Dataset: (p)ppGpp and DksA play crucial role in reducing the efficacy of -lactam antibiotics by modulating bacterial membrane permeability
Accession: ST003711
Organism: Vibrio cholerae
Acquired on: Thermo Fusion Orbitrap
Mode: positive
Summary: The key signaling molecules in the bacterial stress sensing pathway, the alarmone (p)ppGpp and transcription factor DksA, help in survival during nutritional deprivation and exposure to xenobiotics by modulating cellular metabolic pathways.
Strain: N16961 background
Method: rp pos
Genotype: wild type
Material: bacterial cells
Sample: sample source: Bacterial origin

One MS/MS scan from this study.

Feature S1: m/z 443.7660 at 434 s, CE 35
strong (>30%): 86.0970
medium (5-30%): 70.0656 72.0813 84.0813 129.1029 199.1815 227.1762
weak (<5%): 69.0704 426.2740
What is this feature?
Likely multiply charged ion. This ion alone may not settle the call.
